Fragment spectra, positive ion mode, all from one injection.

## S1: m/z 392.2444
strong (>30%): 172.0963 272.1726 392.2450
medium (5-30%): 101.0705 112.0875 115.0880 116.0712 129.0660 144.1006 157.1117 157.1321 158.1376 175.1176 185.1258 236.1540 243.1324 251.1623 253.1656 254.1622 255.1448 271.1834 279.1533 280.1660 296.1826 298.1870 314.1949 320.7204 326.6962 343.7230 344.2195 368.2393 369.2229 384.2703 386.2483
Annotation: By mass alone: 129.0660 C5H9N2O2+, 116.0712 C5H10NO2+, 101.0705 C4H9N2O+. No formula scored well. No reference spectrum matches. It comes off at 2.9 min.

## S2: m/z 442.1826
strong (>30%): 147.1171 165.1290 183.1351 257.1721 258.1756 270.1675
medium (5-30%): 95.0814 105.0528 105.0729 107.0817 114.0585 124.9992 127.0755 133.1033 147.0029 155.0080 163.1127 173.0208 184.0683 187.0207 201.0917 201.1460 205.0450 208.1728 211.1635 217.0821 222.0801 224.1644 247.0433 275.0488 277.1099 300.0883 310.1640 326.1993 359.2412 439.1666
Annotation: By mass alone: 147.1171 C11H15+, 127.0755 C7H11O2+, 107.0817 C3H11N2O2+. No formula scored well. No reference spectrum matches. It comes off at 3.5 min.

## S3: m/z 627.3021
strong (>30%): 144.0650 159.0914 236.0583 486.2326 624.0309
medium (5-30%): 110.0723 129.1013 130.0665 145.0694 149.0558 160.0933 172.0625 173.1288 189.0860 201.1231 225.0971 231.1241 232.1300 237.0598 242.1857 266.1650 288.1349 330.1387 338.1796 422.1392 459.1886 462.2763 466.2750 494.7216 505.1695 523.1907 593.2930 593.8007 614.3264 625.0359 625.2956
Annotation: By mass alone: 173.1288 C8H17N2O2+, 159.0914 C10H11N2+. Commonly read as 159.0914 (tryptophan immonium), though other structures fit. No formula scored well. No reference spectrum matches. It comes off at 3.0 min.

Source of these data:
Source given for the study: Coral
Instrument: Q Exactive
Material: whole coral
Data set: Coral Organelles
